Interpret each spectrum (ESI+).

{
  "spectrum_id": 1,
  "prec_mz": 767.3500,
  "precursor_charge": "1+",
  "msms": {"84.081": 1.0, "120.081": 1.3, "122.060": [4.7, "C7H8NO+"], "122.097": 2.3, "124.076": [6.4, "C7H10NO+"], "164.071": 2.7, "166.086": 3.7, "180.102": [100.0, "C10H14NO2+"], "181.106": 5.7, "207.092": 2.5, "301.155": [34.6, "C17H21N2O3+"], "302.159": 3.2, "303.170": [27.8, "C17H23N2O3+"], "304.174": 2.8, "343.166": [14.9, "C19H23N2O4+"], "344.173": 6.9, "354.118": [4.9, "C16H20NO8+"], "356.134": [13.1, "C16H22NO8+"], "466.237": 1.2, "468.248": 3.5, "477.191": [4.4, "C28H29O7+"], "479.203": 2.3, "519.199": [6.1, "C25H31N2O10+"], "520.203": 1.4, "591.318": 1.1, "644.283": 1.1}
}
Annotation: Ion C39H51N4O12+, likely [M+H]+ of C39H50N4O12; structure open. It comes off at 3.8 min.

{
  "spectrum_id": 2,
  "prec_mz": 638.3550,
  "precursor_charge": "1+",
  "msms": {"60.081": [32.7, "C3H10N+"], "67.055": [9.6, "C5H7+"], "71.013": [4.9, "C3H3O2+"], "73.029": [6.0, "C3H5O2+"], "79.055": [15.5, "C6H7+"], "81.070": [14.7, "C6H9+"], "85.029": [100.0, "C4H5O2+"], "91.054": [14.7, "C7H7+"], "93.070": [19.1, "C7H9+"], "95.086": [11.3, "C7H11+"], "105.070": [9.7, "C8H9+"], "107.086": [9.9, "C8H11+"], "113.023": [6.4, "C5H5O3+"], "117.070": [7.0, "C9H9+"], "119.086": [9.8, "C9H11+"], "121.102": [6.8, "C9H13+"], "126.055": [4.6, "C6H8NO2+"], "131.034": [5.0, "C5H7O4+"], "131.086": [14.1, "C10H11+"], "133.101": [10.7, "C10H13+"], "138.055": [5.4, "C7H8NO2+"], "141.018": [15.1, "C6H5O4+"], "144.102": [11.8, "C7H14NO2+"], "145.101": [9.2, "C11H13+"], "159.117": [4.7, "C12H15+"], "161.133": [5.0, "C12H17+"], "169.105": 4.8, "204.087": [6.2, "C8H14NO5+"], "209.118": [30.1, "C12H17O3+"], "229.127": 7.6, "251.128": [17.2, "C14H19O4+"], "257.157": 15.9, "274.184": 7.8, "462.322": [83.9, "C27H44NO5+"], "463.327": 10.8, "638.354": [33.5, "C33H52NO11+ precursor"]}
}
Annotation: Ion C33H52NO11+, likely [M+H]+ of C33H51NO11; structure open. It comes off at 3.9 min.

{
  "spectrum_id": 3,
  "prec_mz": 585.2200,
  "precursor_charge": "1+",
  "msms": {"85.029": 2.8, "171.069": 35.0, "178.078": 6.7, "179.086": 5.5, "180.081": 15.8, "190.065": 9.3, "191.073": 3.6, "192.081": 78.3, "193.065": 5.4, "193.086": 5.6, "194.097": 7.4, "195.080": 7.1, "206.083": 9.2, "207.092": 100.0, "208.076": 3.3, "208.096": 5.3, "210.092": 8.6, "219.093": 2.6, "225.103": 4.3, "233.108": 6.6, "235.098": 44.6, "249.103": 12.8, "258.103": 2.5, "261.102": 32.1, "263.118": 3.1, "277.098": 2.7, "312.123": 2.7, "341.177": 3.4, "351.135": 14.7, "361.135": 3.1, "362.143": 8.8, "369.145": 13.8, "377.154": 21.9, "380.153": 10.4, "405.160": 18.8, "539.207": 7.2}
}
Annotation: Candidate ion formulas, none certain: C28H33N4O10+ (93% of fragment height). It comes off at 3.6 min.

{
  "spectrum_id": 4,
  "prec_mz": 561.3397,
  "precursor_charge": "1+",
  "msms": {"81.070": [23.7, "C6H9+"], "85.029": [50.6, "C4H5O2+"], "93.070": [16.5, "C7H9+"], "95.086": [31.5, "C7H11+"], "107.086": [24.2, "C8H11+"], "109.101": [20.6, "C8H13+"], "113.096": [13.6, "C7H13O+"], "119.086": [15.4, "C9H11+"], "121.101": [20.5, "C9H13+"], "126.022": 15.5, "129.091": [29.2, "C7H13O2+"], "133.101": [23.6, "C10H13+"], "135.117": [26.1, "C10H15+"], "145.102": [29.4, "C11H13+"], "147.117": [20.0, "C11H15+"], "149.133": [17.9, "C11H17+"], "159.117": [30.2, "C12H15+"], "161.133": [22.1, "C12H17+"], "162.113": 23.5, "171.117": [14.3, "C13H15+"], "173.133": [14.0, "C13H17+"], "187.148": [13.7, "C14H19+"], "199.148": [13.7, "C15H19+"], "201.163": [13.5, "C15H21+"], "213.164": [21.4, "C16H21+"], "215.180": [15.7, "C16H23+"], "227.180": [20.1, "C17H23+"], "239.180": [17.7, "C18H23+"], "241.196": [18.8, "C18H25+"], "253.196": [28.0, "C19H25+"], "255.210": [17.0, "C19H27+"], "323.274": [14.8, "C24H35+"], "349.290": [40.1, "C26H37+"], "367.301": [42.8, "C26H39O+"], "385.311": [100.0, "C26H41O2+"], "543.332": [16.9, "C32H47O7+ (H2O lost)"]}
}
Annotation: Ion C32H49O8+, likely [M+H-2H2O]+ of C32H52O10; structure open. Class: Steroids and steroid derivatives. It comes off at 3.8 min.

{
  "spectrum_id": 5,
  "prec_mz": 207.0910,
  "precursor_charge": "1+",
  "msms": {"79.055": [0.8, "C6H7+"], "81.070": 0.8, "84.960": 2.0, "91.054": [0.6, "C7H7+"], "93.070": 0.6, "95.086": 0.7, "105.070": 1.0, "107.086": 0.7, "109.101": 0.7, "119.086": 1.2, "125.096": 0.8, "125.986": 0.5, "131.049": 2.7, "132.053": 0.8, "133.101": 1.3, "143.997": 0.6, "147.081": 1.5, "147.117": 1.2, "153.070": [0.8, "C12H9+ (C2H2N2 lost)"], "161.096": 1.0, "165.055": 0.7, "179.073": 0.7, "180.081": [11.6, "C13H10N+ (HCN lost)"], "181.084": 0.7, "189.091": 1.2, "189.164": 1.8, "190.065": [3.4, "C14H8N+ (NH3 lost)"], "191.073": [2.7, "C14H9N+•"], "192.068": [2.2, "C13H8N2+•"], "196.076": 1.9, "205.077": 2.5, "207.092": [100.0, "C14H11N2+ precursor"]}
}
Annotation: Ion C14H11N2+, likely [M+H]+ of C14H10N2; structure open. It comes off at 3.9 min.
Ranked candidates for C14H10N2 [M+H]+: 0.23 Phenanthrene-9,10-diimine, N=C1C(=N)c2ccccc2-c2ccccc21; 0.09 C1=CNC2=C(N1)c1cccc3cccc2c13; 0.68 none of these

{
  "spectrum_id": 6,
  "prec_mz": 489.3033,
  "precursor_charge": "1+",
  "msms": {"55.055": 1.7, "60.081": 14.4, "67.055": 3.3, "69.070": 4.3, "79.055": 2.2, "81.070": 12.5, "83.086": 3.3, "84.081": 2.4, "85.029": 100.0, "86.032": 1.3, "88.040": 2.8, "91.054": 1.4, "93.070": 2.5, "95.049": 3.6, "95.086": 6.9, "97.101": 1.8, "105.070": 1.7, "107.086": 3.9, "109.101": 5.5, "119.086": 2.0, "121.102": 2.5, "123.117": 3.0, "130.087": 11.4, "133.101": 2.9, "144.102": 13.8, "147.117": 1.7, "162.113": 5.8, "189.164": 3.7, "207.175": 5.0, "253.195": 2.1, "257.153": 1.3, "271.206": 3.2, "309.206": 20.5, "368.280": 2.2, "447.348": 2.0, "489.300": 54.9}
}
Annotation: Low-mass fragments fit 162.113 C7H16NO3+, 144.102 C7H14NO2+, 130.087 C6H12NO2+, 109.101 C8H13+, 95.086 C7H11+, 85.029 C4H5O2+, 81.070 C6H9+, 60.081 C3H10N+. It comes off at 3.7 min.

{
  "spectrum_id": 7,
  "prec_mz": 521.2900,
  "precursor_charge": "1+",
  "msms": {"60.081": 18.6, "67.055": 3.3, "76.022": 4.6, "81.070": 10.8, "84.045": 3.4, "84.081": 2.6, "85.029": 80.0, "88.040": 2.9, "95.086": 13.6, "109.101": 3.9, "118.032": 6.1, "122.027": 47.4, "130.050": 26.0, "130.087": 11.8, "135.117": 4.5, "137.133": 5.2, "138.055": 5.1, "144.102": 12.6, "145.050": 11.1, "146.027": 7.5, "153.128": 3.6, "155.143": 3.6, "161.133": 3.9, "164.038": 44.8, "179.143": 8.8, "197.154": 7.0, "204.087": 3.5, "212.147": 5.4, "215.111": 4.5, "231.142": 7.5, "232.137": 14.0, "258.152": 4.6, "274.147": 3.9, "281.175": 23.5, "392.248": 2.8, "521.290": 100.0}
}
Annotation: Low-mass fragments fit 144.102 C7H14NO2+, 138.055 C7H8NO2+, 137.133 C10H17+, 135.117 C10H15+, 130.087 C6H12NO2+, 130.050 C5H8NO3+, 95.086 C7H11+, 85.029 C4H5O2+, 81.070 C6H9+, 60.081 C3H10N+. Candidate ion formulas, none certain: C24H45N2O8S+ (100% of fragment height). It comes off at 3.5 min.

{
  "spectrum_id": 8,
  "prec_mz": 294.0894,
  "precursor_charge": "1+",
  "msms": {"81.070": 1.4, "93.070": 1.1, "95.086": 1.5, "107.086": 1.1, "109.101": 1.2, "149.016": [18.5, "C9H6Cl+"], "151.031": 2.3, "156.081": 1.2, "157.089": 1.2, "177.010": [5.0, "C10H6ClO+"], "184.076": [10.4, "C12H10NO+"], "185.084": 2.9, "192.058": 2.4, "197.081": 1.8, "212.071": 1.9, "213.079": [12.0, "C13H11NO2+•"], "220.053": [100.0, "C12H11ClNO+ (C3H6O2 lost)"], "221.056": 4.5, "230.082": [7.2, "C13H12NO3+ (C2H5Cl lost)"], "248.048": [27.8, "C13H11ClNO2+ (C2H6O lost)"], "249.051": 1.2, "257.153": 1.1, "266.058": 1.5, "294.089": [39.8, "C15H17ClNO3+ precursor"]}
}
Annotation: Ion C15H17ClNO3+, likely [M+H]+ of C15H16ClNO3; structure open. It comes off at 3.7 min.

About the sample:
Organism: Homo sapiens
MS platform: Q Exactive
Study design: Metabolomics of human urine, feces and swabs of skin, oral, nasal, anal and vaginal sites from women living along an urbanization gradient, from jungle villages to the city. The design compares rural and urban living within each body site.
Extract: methanol
Method: C18 positive ESI, Q Exactive
Clinical group: healthy
Material: urine
Project: Amerindians UrbanizationGradient
Repository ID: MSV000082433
